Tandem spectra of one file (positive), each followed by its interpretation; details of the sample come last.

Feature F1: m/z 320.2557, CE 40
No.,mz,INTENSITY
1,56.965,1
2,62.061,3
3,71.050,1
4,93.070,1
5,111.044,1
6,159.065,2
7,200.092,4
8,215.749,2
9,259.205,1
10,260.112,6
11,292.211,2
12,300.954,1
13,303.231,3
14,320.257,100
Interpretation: The ion is C18H35NNaO2+. Another ion of the same compound would help confirm this. The spectrum may be mixed. RT = 8.4 min

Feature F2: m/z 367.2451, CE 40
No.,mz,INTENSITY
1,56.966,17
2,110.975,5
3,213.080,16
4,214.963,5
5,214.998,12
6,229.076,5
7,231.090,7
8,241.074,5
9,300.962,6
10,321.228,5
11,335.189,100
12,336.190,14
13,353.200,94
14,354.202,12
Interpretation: The ion is C19H36NaO5+. Another ion of the same compound would help confirm this. Some main peaks are unassigned, so the spectrum may be mixed. The spectrum may be mixed. RT = 8.4 min

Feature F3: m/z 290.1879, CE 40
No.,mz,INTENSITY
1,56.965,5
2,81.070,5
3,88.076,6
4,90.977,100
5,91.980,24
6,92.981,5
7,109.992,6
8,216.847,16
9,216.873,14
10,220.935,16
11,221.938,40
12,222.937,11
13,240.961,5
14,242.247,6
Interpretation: Small ions: 88.076 C4H10NO+, 81.070 C6H9+. RT = 8.5 min

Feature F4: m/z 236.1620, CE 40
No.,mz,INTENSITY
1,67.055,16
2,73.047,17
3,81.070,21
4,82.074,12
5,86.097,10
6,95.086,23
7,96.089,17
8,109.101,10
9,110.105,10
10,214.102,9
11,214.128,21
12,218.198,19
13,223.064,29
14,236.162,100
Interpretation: Small ions: 109.101 C8H13+, 95.086 C7H11+, 86.097 C5H12N+, 81.070 C6H9+, 67.055 C5H7+. The spectrum may be mixed. RT = 8.5 min

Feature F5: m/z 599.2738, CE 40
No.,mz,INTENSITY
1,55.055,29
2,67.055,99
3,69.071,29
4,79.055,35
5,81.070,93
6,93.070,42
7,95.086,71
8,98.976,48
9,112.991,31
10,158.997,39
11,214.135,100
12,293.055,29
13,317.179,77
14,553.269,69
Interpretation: Mass differences fit CH2O2 to 553.269. Small ions: 95.086 C7H11+, 93.070 C7H9+, 81.070 C6H9+, 79.055 C6H7+, 69.071 C5H9+, 67.055 C5H7+, 55.055 C4H7+. RT = 8.5 min

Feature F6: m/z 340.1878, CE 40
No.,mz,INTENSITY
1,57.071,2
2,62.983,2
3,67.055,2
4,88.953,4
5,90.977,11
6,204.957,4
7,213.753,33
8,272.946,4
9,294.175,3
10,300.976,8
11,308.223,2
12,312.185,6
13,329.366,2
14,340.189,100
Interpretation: Small ions: 67.055 C5H7+, 57.071 C4H9+. RT = 8.6 min

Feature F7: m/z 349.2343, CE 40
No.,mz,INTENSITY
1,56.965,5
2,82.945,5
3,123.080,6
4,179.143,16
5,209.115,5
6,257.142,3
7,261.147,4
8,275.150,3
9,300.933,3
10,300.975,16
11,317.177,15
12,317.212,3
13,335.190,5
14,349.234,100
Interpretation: No confident match or formula. RT = 8.6 min

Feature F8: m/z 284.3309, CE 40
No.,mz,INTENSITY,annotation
1,57.071,13,C4H9+
2,62.982,1,
3,67.055,1,
4,69.070,1,C5H9+
5,71.086,7,C5H11+
6,80.948,2,
7,81.070,1,
8,85.101,3,C6H13+
9,95.086,2,
10,105.855,1,
11,133.101,1,
12,148.982,1,
13,215.136,9,
14,284.331,100,precursor
Interpretation: Ion formula probably C19H42N+. Estimated probability 0.87. RT = 8.6 min

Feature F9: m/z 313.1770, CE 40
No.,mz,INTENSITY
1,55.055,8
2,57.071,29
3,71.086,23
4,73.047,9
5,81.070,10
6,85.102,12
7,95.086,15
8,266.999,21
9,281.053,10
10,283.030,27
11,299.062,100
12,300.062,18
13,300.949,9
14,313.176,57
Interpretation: Small ions: 95.086 C7H11+, 85.102 C6H13+, 81.070 C6H9+, 71.086 C5H11+, 57.071 C4H9+, 55.055 C4H7+. RT = 8.7 min

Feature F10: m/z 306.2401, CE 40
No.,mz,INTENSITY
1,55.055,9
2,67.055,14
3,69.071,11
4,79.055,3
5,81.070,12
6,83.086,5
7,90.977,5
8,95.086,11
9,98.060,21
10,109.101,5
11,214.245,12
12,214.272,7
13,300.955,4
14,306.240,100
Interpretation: Small ions: 109.101 C8H13+, 98.060 C5H8NO+, 95.086 C7H11+, 83.086 C6H11+, 81.070 C6H9+, 79.055 C6H7+, 69.071 C5H9+, 67.055 C5H7+, 55.055 C4H7+. The spectrum may be mixed. RT = 8.7 min

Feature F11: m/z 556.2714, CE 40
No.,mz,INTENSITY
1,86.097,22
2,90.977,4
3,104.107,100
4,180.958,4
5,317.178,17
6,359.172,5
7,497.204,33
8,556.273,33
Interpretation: Small ions: 104.107 C5H14NO+, 86.097 C5H12N+. RT = 8.7 min

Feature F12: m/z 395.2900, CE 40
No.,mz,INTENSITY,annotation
1,67.055,17,C5H7+
2,69.071,11,C5H9+
3,70.029,13,C3H4NO+
4,74.024,15,C2H4NO2+
5,81.071,21,C6H9+
6,87.056,46,C3H7N2O+
7,88.040,74,C3H6NO2+
8,93.070,9,C7H9+
9,95.086,17,C7H11+
10,109.101,10,C8H13+
11,133.061,100,C4H9N2O3+
12,214.004,13,
13,214.029,19,
14,350.270,12,C21H36NO3+ (loss of CH3NO)
Interpretation: Tentatively the lipid FA 18:2 amide of asparagine (C22H38N2O4, [M+H]+). Estimated probability 0.69. The spectrum may be mixed. RT = 8.7 min

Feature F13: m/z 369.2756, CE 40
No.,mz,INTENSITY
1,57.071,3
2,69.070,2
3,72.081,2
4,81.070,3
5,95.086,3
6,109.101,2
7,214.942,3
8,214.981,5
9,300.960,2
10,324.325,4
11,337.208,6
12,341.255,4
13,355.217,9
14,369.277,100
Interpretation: Small ions: 109.101 C8H13+, 95.086 C7H11+, 81.070 C6H9+, 72.081 C4H10N+, 69.070 C5H9+, 57.071 C4H9+. RT = 8.8 min

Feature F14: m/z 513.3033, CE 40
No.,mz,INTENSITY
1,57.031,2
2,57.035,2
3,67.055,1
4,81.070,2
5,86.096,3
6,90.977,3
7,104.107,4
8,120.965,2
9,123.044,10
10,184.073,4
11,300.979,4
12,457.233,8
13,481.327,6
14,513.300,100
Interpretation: Small ions: 123.044 C7H7O2+, 104.107 C5H14NO+, 86.096 C5H12N+, 81.070 C6H9+, 67.055 C5H7+. RT = 8.8 min

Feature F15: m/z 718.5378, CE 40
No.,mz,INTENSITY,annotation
1,57.071,21,C4H9+
2,67.055,15,C5H7+
3,69.071,17,C5H9+
4,71.086,14,C5H11+
5,81.070,19,C6H9+
6,83.086,13,C6H11+
7,95.086,23,C7H11+
8,146.982,21,
9,184.075,19,C5H15NO4P+
10,214.039,71,C9H11O4P+•
11,300.960,20,
12,577.517,100,
13,578.523,13,
14,595.466,24,
Interpretation: The ion is C39H77NO8P+. Estimated probability 0.98. RT = 8.8 min

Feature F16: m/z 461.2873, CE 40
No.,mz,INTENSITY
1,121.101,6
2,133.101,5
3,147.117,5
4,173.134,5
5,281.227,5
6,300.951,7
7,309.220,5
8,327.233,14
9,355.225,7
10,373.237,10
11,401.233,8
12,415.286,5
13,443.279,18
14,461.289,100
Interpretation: Mass differences fit H2O to 443.279. Small ions: 173.134 C13H17+, 147.117 C11H15+, 133.101 C10H13+, 121.101 C9H13+. RT = 8.8 min

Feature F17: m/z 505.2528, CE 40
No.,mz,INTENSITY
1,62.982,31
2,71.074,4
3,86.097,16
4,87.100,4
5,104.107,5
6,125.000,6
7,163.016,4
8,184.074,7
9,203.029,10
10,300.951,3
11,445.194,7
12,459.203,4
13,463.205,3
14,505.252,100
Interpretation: Small ions: 104.107 C5H14NO+, 86.097 C5H12N+. RT = 8.8 min

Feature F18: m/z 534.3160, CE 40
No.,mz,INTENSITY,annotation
1,64.978,11,
2,67.055,7,C5H7+
3,81.070,12,C6H9+
4,86.097,19,C5H12N+
5,90.977,7,
6,95.086,9,C7H11+
7,104.107,100,C5H14NO+
8,146.982,10,C2H5NaO4P+
9,245.227,12,C18H29+
10,262.923,8,
11,263.237,18,C18H31O+
12,337.273,12,
13,475.243,55,C21H41NaO8P+ (loss of C3H9N)
14,534.315,47,precursor
Interpretation: Tentatively the lipid LPC 16:0;O (C24H50NO8P, [M+Na]+). This scan alone may not settle the call. Estimated probability 0.90. RT = 8.8 min

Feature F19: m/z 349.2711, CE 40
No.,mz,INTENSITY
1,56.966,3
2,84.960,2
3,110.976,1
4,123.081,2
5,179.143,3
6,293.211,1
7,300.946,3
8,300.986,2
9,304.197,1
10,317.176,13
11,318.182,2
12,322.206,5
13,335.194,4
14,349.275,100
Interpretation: Not annotated. RT = 8.9 min

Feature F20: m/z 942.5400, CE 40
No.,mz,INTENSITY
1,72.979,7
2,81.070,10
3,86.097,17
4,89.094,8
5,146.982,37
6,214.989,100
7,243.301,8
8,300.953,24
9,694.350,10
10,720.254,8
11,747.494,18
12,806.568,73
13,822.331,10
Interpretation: Small ions: 86.097 C5H12N+, 81.070 C6H9+. RT = 8.9 min

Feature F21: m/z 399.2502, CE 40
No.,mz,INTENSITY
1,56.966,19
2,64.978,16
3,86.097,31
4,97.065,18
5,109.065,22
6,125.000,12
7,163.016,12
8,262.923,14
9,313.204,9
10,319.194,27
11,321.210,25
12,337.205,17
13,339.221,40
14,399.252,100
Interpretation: Small ions: 109.065 C7H9O+, 97.065 C6H9O+, 86.097 C5H12N+. The spectrum may be mixed. RT = 8.9 min

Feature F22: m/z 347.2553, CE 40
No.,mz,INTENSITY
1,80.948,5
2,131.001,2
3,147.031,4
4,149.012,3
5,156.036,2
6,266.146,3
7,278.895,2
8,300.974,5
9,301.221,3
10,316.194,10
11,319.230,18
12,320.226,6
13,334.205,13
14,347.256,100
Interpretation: No annotation. RT = 8.9 min

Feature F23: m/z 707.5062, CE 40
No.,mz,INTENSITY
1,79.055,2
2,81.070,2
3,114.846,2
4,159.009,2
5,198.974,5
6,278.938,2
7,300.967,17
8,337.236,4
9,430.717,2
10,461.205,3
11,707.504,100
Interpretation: Small ions: 81.070 C6H9+, 79.055 C6H7+. RT = 8.9 min

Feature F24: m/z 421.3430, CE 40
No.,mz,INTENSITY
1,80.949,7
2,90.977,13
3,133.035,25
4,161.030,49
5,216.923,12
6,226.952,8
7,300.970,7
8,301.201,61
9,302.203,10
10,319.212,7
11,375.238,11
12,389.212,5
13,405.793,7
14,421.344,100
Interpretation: Ion formula probably C28H46NaO+. Another ion of the same compound would help confirm this. Some main peaks are unassigned, so the spectrum may be mixed. RT = 8.9 min

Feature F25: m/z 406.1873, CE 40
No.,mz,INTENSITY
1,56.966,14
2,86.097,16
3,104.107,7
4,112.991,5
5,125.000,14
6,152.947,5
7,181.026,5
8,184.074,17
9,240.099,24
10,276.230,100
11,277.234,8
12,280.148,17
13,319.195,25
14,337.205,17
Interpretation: Small ions: 104.107 C5H14NO+, 86.097 C5H12N+. RT = 8.9 min

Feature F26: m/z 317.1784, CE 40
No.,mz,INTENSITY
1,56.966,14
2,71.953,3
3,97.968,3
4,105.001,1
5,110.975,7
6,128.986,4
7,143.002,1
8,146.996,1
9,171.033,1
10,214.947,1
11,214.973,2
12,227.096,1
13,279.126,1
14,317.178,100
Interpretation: Reads as calcium adduct ion (CaC18H29O2+). Estimated probability 0.93. RT = 9.0 min

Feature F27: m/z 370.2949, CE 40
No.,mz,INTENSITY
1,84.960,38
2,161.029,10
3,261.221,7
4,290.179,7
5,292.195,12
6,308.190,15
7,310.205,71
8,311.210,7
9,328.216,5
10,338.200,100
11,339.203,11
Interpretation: Ion formula probably C21H40NO4+. Some main peaks are unassigned, so the spectrum may be mixed. The spectrum may be mixed. RT = 9.0 min

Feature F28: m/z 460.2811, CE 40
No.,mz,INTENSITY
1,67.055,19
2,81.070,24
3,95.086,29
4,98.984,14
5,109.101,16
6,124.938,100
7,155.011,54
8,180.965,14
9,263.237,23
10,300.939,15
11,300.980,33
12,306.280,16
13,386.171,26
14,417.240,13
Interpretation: Small ions: 109.101 C8H13+, 95.086 C7H11+, 81.070 C6H9+, 67.055 C5H7+. RT = 9.0 min

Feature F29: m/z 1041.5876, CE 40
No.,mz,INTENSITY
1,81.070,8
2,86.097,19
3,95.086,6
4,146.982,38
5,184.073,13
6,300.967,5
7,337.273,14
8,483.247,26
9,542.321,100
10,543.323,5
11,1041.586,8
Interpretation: Small ions: 95.086 C7H11+, 86.097 C5H12N+, 81.070 C6H9+. RT = 9.0 min

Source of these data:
Source: Triticum aestivum
Acquired on: Thermo Q Exactive HF-X Orbitrap
Sample metadata: material: grain; method: positive polarity, C18; extract: 80% methanol; strain: Zhoumai 22; sample source: wheat grains; cultivar: ZM22
Project: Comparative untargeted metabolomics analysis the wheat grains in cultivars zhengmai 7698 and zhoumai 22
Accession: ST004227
